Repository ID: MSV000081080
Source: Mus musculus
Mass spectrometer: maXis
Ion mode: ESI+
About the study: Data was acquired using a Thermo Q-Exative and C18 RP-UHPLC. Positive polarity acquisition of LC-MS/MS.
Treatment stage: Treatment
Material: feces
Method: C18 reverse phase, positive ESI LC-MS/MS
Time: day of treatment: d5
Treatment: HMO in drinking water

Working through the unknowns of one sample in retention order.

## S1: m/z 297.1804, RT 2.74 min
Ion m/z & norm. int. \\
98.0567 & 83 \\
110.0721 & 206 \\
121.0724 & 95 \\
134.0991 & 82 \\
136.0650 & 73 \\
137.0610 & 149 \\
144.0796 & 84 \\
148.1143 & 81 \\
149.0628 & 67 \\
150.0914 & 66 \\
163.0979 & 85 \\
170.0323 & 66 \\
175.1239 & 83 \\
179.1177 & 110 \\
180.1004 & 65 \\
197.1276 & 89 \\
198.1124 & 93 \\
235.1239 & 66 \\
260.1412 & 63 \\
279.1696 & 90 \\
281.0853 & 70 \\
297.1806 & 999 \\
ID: Best ion formula, uncertain: C15H25N2O4+. Another ion of the same compound would help confirm this.

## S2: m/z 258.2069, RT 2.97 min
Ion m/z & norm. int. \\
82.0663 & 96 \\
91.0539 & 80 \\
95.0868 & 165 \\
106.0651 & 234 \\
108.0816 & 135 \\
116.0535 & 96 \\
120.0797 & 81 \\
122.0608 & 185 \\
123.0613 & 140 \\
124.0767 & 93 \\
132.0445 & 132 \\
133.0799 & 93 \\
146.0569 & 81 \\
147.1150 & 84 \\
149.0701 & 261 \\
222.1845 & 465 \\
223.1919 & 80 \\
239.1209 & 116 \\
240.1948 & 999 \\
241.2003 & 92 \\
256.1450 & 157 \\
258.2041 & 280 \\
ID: Best ion formula, uncertain: C14H28NO3+.

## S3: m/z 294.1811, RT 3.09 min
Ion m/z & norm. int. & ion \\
103.0510 & 87 & C3H7N2O2+ \\
109.0509 & 79 &  \\
121.0657 & 114 & C8H9O+ \\
132.0795 & 154 &  \\
156.0767 & 153 & C6H10N3O2+ \\
160.1125 & 85 & C11H14N+ \\
163.0873 & 999 & C9H11N2O+ \\
164.0904 & 123 &  \\
164.1099 & 83 &  \\
173.0859 & 95 &  \\
180.0824 & 114 & C13H10N+ \\
181.0973 & 712 & C9H13N2O2+ \\
182.0990 & 116 &  \\
183.0970 & 82 &  \\
200.0774 & 134 &  \\
203.1172 & 83 & C12H15N2O+ loss of C3H9NO2 \\
217.0954 & 87 &  \\
229.1140 & 89 &  \\
245.1308 & 141 & C14H17N2O2+ loss of CH7NO \\
247.1552 & 88 &  \\
249.0935 & 91 &  \\
255.0778 & 85 &  \\
ID: C15H24N3O3+; most likely C15H23N3O3 as [M+H]+. No structure assigned.

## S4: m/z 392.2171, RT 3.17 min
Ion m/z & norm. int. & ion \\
84.0818 & 199 & C5H10N+ \\
86.0966 & 331 & C5H12N+ \\
98.0961 & 872 & C6H12N+ \\
110.0976 & 133 & C7H12N+ \\
120.0816 & 411 & C8H10N+ \\
134.0393 & 133 &  \\
142.1223 & 182 & C8H16NO+ \\
155.1194 & 297 & C8H15N2O+ \\
156.0778 & 124 & C6H10N3O2+ \\
164.0684 & 115 &  \\
164.1079 & 120 & C10H14NO+ \\
171.1494 & 477 & C9H19N2O+ \\
199.1452 & 999 & C10H19N2O2+ \\
200.1484 & 186 &  \\
206.1157 & 124 &  \\
233.0760 & 122 &  \\
277.1465 & 182 & C19H19NO+• \\
285.0905 & 128 &  \\
319.0688 & 119 &  \\
319.1718 & 195 &  \\
377.1309 & 132 &  \\
392.2225 & 120 & precursor \\
ID: Best ion formula, uncertain: C20H30N3O5+. A better scan would help confirm this.

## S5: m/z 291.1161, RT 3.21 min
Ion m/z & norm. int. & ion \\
129.0694 & 98 & C10H9+ \\
130.0661 & 159 & C9H8N+ \\
131.0683 & 83 &  \\
143.0847 & 87 &  \\
144.0814 & 675 & C10H10N+ \\
145.0843 & 118 &  \\
146.0608 & 292 & C9H8NO+ \\
153.0695 & 76 &  \\
154.0679 & 64 & C8H12NS+ \\
155.0732 & 192 & C11H9N+• \\
156.0798 & 205 &  \\
157.0808 & 66 &  \\
158.0953 & 73 &  \\
168.0815 & 306 & C12H10N+ \\
169.0853 & 124 &  \\
170.0962 & 999 & C12H12N+ \\
171.0999 & 179 &  \\
180.0797 & 76 &  \\
182.0961 & 136 & C13H12N+ \\
188.0705 & 245 & C11H10NO2+ \\
226.0862 & 87 & C14H12NO2+ loss of CH7NS \\
243.1113 & 66 &  \\
ID: C15H19N2O2S+; most likely C15H18N2O2S as [M+H]+. No structure assigned.
Chance of each structure for C15H18N2O2S [M+H]+: CSCCC1NC(C(=O)O)Cc2c1[nH]c1ccccc21 (in silico) 0.18; something else 0.82

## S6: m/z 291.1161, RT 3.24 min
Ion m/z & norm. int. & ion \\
118.0648 & 73 & C8H8N+ \\
128.0607 & 77 &  \\
129.0702 & 72 & C10H9+ \\
130.0661 & 250 & C9H8N+ \\
143.0813 & 94 & C6H11N2O2+ \\
144.0809 & 858 & C10H10N+ \\
145.0850 & 86 &  \\
146.0611 & 244 & C9H8NO+ \\
153.0706 & 65 &  \\
154.0651 & 88 & C11H8N+ \\
155.0719 & 159 &  \\
156.0800 & 181 &  \\
158.0974 & 92 & C11H12N+ \\
167.0736 & 149 & C12H9N+• \\
168.0804 & 314 & C12H10N+ \\
169.0862 & 186 &  \\
170.0972 & 999 & C12H12N+ \\
171.0986 & 119 &  \\
180.0829 & 94 &  \\
182.0976 & 143 & C13H12N+ \\
188.0694 & 197 &  \\
208.0721 & 64 &  \\
ID: C15H19N2O2S+; most likely C15H18N2O2S as [M+H]+. No structure assigned.
Chance of each structure for C15H18N2O2S [M+H]+: CSCCC1NC(C(=O)O)Cc2c1[nH]c1ccccc21 (in silico) 0.18; something else 0.82

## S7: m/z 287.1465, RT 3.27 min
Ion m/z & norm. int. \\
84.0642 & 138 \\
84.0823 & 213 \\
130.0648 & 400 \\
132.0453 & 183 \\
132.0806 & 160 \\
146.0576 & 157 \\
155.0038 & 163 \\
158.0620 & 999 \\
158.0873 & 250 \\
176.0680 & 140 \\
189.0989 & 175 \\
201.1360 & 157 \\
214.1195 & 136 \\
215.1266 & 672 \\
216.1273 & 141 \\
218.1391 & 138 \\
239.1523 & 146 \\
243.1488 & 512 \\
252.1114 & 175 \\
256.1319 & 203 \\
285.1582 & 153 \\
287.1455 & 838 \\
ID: Precursor loses H2O + NH3 to 252.1114. Small ions: 132.0806 C9H10N+, 130.0648 C9H8N+. Commonly read as 130.0648 (indole methylene), though other structures fit. Formula: undetermined. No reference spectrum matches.

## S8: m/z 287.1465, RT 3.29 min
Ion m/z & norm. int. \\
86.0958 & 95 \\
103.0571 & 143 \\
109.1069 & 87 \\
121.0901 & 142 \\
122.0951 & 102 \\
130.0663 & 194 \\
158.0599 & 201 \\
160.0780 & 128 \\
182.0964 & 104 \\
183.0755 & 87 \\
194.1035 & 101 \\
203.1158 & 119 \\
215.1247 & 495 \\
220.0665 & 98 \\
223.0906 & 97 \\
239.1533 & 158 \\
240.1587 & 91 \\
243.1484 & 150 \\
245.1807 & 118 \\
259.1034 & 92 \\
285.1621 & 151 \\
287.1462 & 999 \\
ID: Small ions: 86.0958 C5H12N+. Commonly read as 86.0958 (leucine or isoleucine immonium), though other structures fit. Formula: undetermined. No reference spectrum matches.

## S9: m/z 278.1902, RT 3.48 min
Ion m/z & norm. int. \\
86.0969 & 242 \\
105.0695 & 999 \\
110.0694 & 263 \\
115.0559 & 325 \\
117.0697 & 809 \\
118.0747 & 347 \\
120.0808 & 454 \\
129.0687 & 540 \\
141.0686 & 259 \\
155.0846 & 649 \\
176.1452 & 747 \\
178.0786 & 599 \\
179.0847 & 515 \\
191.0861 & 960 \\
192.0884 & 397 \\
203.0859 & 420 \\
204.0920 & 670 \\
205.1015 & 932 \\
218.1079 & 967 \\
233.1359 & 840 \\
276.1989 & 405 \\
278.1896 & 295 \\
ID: Composition C20H24N+; not identified further. A better scan would help confirm this.

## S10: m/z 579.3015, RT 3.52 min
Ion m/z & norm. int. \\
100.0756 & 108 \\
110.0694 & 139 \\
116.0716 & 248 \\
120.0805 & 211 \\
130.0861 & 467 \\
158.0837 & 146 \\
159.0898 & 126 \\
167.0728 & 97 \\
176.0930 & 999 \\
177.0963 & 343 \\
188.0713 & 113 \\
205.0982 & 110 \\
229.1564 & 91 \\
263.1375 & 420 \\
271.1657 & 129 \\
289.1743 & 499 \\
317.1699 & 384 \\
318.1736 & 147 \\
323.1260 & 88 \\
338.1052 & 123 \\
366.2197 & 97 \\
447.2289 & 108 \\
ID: Small ions: 120.0805 C8H10N+, 116.0716 C5H10NO2+. Commonly read as 120.0805 (phenylalanine immonium), though other structures fit. Formula: undetermined. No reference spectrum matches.

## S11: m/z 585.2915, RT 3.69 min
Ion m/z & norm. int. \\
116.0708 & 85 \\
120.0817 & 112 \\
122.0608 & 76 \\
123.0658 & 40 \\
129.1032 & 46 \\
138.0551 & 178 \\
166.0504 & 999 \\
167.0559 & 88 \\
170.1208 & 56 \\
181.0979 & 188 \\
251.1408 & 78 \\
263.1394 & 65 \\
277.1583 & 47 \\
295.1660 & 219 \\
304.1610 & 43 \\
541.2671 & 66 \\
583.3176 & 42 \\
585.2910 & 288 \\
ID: Small ions: 122.0608 C7H8NO+, 120.0817 C8H10N+, 116.0708 C5H10NO2+. Formula: undetermined. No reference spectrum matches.

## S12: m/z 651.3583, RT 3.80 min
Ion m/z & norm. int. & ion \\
116.0711 & 486 & C5H10NO2+ \\
120.0815 & 181 & C8H10N+ \\
212.1279 & 240 & C11H18NO3+ \\
229.1573 & 259 & C14H19N3+• \\
264.1227 & 865 & C14H18NO4+ \\
265.1265 & 232 &  \\
282.1340 & 525 & C14H20NO5+ \\
311.1766 & 537 & C19H23N2O2+ \\
327.1696 & 181 & C19H23N2O3+ \\
339.1677 & 225 &  \\
340.1695 & 176 & C24H22NO+ \\
341.1848 & 999 &  \\
359.1944 & 700 &  \\
369.1824 & 526 & C21H25N2O4+ \\
370.1813 & 165 & C13H28N3O9+ \\
377.2078 & 380 & C20H29N2O5+ \\
387.1909 & 266 &  \\
395.2158 & 254 & C15H31N4O8+ \\
405.2002 & 377 & C16H29N4O8+ \\
423.2141 & 176 & C21H31N2O7+ \\
452.2519 & 219 & C20H38NO10+ \\
500.2689 & 217 &  \\
ID: C32H51N4O10+; most likely C32H50N4O10 as [M+H]+. No structure assigned. Class: Carboxylic acids and derivatives.
Chance of each structure for C32H50N4O10 [M+H]+: CC(C)CC(NC(=O)C(Cc1ccccc1)NCC(=O)C(O)C(O)C(O)CO)C(=O)NC(CC(C)C)C(=O)N1CCCC1C(=O)O (in silico) 0.18; something else 0.82

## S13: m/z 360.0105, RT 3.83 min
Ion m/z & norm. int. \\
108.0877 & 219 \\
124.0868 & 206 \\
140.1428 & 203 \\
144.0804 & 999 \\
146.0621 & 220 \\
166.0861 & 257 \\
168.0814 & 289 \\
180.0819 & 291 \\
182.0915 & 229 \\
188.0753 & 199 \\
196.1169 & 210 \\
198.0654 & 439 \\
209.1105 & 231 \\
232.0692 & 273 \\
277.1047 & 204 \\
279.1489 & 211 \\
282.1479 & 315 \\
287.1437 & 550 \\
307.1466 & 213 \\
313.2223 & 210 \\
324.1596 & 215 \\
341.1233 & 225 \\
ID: Small ions: 140.1428 C9H18N+, 124.0868 C6H10N3+. Formula: undetermined. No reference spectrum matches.

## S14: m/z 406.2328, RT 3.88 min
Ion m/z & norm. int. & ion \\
86.0974 & 364 & C5H12N+ \\
100.0764 & 324 & C5H10NO+ \\
112.1114 & 509 & C7H14N+ \\
126.1292 & 178 &  \\
141.1401 & 161 &  \\
169.1334 & 598 & C9H17N2O+ \\
186.1293 & 164 & C13H16N+ \\
191.0575 & 217 & C10H9NO3+• \\
204.0815 & 150 & C15H10N+ \\
209.0729 & 149 & C13H9N2O+ \\
210.1281 & 149 & C15H16N+ \\
213.1597 & 999 & C11H21N2O2+ \\
232.1029 & 175 &  \\
249.1027 & 149 &  \\
279.1709 & 156 & C15H23N2O3+ \\
288.1092 & 156 &  \\
289.1249 & 236 &  \\
307.1417 & 283 & C16H21NO5+• \\
361.1524 & 522 &  \\
362.1543 & 163 &  \\
365.1668 & 173 &  \\
391.2946 & 234 &  \\
ID: Best ion formula, uncertain: C21H32N3O5+. A better scan would help confirm this.

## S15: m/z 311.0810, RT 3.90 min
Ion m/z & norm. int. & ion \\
92.0493 & 237 & C6H6N+ (*c1ccc(N)cc1) \\
95.0864 & 41 & C7H11+ \\
107.0508 & 44 &  \\
108.0449 & 424 & C6H6NO+ \\
124.0489 & 77 &  \\
141.0536 & 42 &  \\
154.0608 & 178 & C6H8N3O2+ (*Nc1cc(OC)nc(OC)n1) \\
155.0721 & 48 &  \\
156.0117 & 385 & C6H6NO2S+ (*S(=O)(=O)c1ccc(N)cc1) \\
156.0775 & 999 & C6H10N3O2+ (*Nc1cc(OC)nc(OC)n1) \\
157.0495 & 51 & C7H9O4+ \\
157.0823 & 93 &  \\
173.0584 & 118 & C9H7N3O+• \\
218.0234 & 96 & C6H8N3O4S+ (*S(=O)(=O)Nc1cc(OC)nc(OC)n1) \\
230.0803 & 82 &  \\
231.0804 & 50 &  \\
245.1042 & 153 & C12H13N4O2+ loss of H2O2S \\
311.0777 & 161 &  \\
ID: [M+H]+ of C12H14N4O4S, probably Sulfadimethoxine, COc1cc(NS(=O)(=O)c2ccc(N)cc2)nc(OC)n1. Class: Benzene and substituted derivatives.
Chance of each structure for C12H14N4O4S [M+H]+: Sulfadimethoxine, COc1cc(NS(=O)(=O)c2ccc(N)cc2)nc(OC)n1 0.76; sulphamoprine, COc1cc(OC)nc(NS(=O)(=O)c2ccc(N)cc2)n1 0.09; Sulfadoxine, COc1ncnc(NS(=O)(=O)c2ccc(N)cc2)c1OC 0.05; something else 0.10

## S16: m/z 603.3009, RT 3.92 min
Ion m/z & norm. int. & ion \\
86.0963 & 134 & C5H12N+ \\
110.0701 & 124 &  \\
116.0705 & 309 & C5H10NO2+ \\
120.0816 & 210 & C8H10N+ \\
182.0822 & 916 & C9H12NO3+ \\
183.0851 & 126 &  \\
200.0919 & 365 & C9H14NO4+ \\
210.0773 & 194 & C10H12NO4+ \\
213.1259 & 169 & C13H15N3+• \\
251.1384 & 210 & C13H19N2O3+ \\
259.0939 & 120 & C10H15N2O6+ \\
261.1270 & 110 &  \\
263.1376 & 607 &  \\
267.1743 & 237 & C19H23O+ \\
293.1708 & 117 & C12H25N2O6+ \\
295.1656 & 999 & C15H23N2O4+ \\
296.1696 & 220 &  \\
313.1751 & 186 & C15H25N2O5+ \\
314.1769 & 111 & C19H24NO3+ \\
323.1581 & 647 & C11H23N4O7+ \\
341.1697 & 119 &  \\
470.2263 & 228 & C22H34N2O9+• \\
ID: C30H43N4O9+; most likely C30H42N4O9 as [M+H]+. No structure assigned.

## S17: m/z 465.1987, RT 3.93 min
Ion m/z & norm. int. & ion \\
95.0599 & 68 & C5H7N2+ \\
103.0551 & 85 & C8H7+ \\
110.0721 & 495 &  \\
116.0710 & 103 & C5H10NO2+ \\
130.0874 & 76 & C6H12NO2+ \\
156.0775 & 768 &  \\
163.1225 & 60 & C10H15N2+ \\
188.0664 & 61 &  \\
192.1017 & 84 & C11H14NO2+ \\
225.1621 & 63 &  \\
241.1129 & 77 &  \\
263.1412 & 66 &  \\
289.1691 & 110 & C18H22N2Na+ \\
341.1843 & 73 & C18H26N2NaO3+ \\
391.2336 & 156 &  \\
422.3035 & 96 &  \\
448.3396 & 238 &  \\
449.2819 & 63 &  \\
449.3438 & 77 &  \\
450.1776 & 77 & C23H27N2NaO6+• \\
463.2503 & 156 &  \\
465.1980 & 999 & precursor \\
ID: Best ion formula, uncertain: C24H30N2NaO6+. Another ion of the same compound would help confirm this.

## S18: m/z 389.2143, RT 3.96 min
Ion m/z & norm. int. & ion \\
107.0484 & 45 & C7H7O+ \\
121.0736 & 48 &  \\
130.0653 & 65 &  \\
150.0877 & 57 &  \\
167.0992 & 49 &  \\
186.1287 & 45 &  \\
218.1461 & 49 &  \\
259.1518 & 66 & C11H24NaO5+ \\
266.0724 & 44 &  \\
273.0754 & 46 &  \\
278.0563 & 55 &  \\
287.0353 & 63 &  \\
290.0525 & 48 &  \\
291.0650 & 65 &  \\
317.1935 & 999 & C14H30NaO6+ loss of C3H4O2 \\
318.1955 & 164 &  \\
319.0589 & 149 &  \\
323.0915 & 52 &  \\
324.0962 & 51 &  \\
351.0926 & 52 &  \\
387.2325 & 45 &  \\
389.2139 & 593 & precursor \\
ID: C17H34NaO8+; most likely C17H34O8 as [M+Na]+. No structure assigned. A better scan would help confirm this.
Chance of each structure for C17H34O8 [M+Na]+: CCCCOCCOCCOCCOCCOCCOCCC(=O)O 0.23; something else 0.77

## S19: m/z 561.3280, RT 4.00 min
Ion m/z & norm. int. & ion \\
116.0696 & 137 &  \\
120.0806 & 120 & C8H10N+ \\
129.1027 & 54 & C6H13N2O+ \\
130.0676 & 50 &  \\
130.0873 & 77 & C6H12NO2+ \\
146.0964 & 81 & C10H12N+ \\
160.0987 & 80 &  \\
184.0729 & 56 & C7H10N3O3+ \\
187.1414 & 55 &  \\
192.1021 & 999 & C11H14NO2+ \\
193.1059 & 131 &  \\
213.1248 & 55 & C10H17N2O3+ \\
218.0813 & 67 & C12H12NO3+ \\
221.1332 & 59 & C17H17+ \\
229.1563 & 92 & C11H21N2O3+ \\
273.1809 & 113 & C13H25N2O4+ \\
277.1727 & 52 &  \\
295.1089 & 56 & C17H15N2O3+ \\
305.1830 & 327 & C12H25N4O5+ \\
333.1788 & 167 & C13H25N4O6+ \\
334.1808 & 98 &  \\
559.3043 & 68 &  \\
ID: C29H45N4O7+; most likely C29H44N4O7 as [M+H]+. No structure assigned. A better scan would help confirm this.

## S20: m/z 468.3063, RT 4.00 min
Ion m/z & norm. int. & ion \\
86.0958 & 267 & C5H12N+ \\
97.1028 & 193 &  \\
110.0716 & 844 & C5H8N3+ \\
129.1007 & 278 &  \\
132.0832 & 174 &  \\
135.0812 & 164 & C9H11O+ \\
144.0799 & 180 &  \\
147.1189 & 191 &  \\
156.0773 & 999 & C6H10N3O2+ \\
231.1042 & 185 & C17H13N+• \\
233.1947 & 213 &  \\
241.1212 & 185 & C14H15N3O+• \\
265.0895 & 186 &  \\
302.1365 & 180 & C12H20N3O6+ \\
336.1476 & 194 &  \\
345.1884 & 177 & C15H27N3O6+• \\
422.2981 & 166 &  \\
422.3045 & 223 & C23H40N3O4+ loss of CH2O2 \\
449.3516 & 167 &  \\
465.2062 & 166 &  \\
466.2913 & 230 &  \\
468.3050 & 841 & precursor \\
ID: Best ion formula, uncertain: C24H42N3O6+.

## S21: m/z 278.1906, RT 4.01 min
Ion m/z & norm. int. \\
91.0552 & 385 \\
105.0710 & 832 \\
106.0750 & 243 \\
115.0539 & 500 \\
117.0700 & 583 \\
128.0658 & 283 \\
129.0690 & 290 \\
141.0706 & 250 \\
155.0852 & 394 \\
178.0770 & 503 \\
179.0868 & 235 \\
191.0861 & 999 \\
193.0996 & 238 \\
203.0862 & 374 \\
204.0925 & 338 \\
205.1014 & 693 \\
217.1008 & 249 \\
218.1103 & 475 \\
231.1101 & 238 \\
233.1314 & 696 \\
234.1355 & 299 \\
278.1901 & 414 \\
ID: Composition C20H24N+; not identified further.

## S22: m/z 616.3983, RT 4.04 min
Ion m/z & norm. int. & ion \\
394.3115 & 56 & C19H44N3O3S+ \\
501.4045 & 93 &  \\
518.4313 & 999 & C31H56N3O3+ loss of H2O4S \\
519.4327 & 363 &  \\
520.4348 & 80 &  \\
536.4411 & 715 & C31H58N3O4+ loss of SO3 \\
537.4454 & 288 &  \\
538.4449 & 47 &  \\
ID: C31H58N3O7S+; most likely C31H57N3O7S as [M+H]+. No structure assigned.
Chance of each structure for C31H57N3O7S [M+H]+: CC(CCC(=O)NCCCCNCCCN)C1CCC2C3C(O)CC4CC(OS(=O)(=O)O)CCC4(C)C3CC(O)C12C (in silico) 0.07; CC(CCC(=O)NCCCNCCCCN)C1CCC2C3C(O)CC4CC(OS(=O)(=O)O)CCC4(C)C3CC(O)C12C (in silico) 0.07; something else 0.86
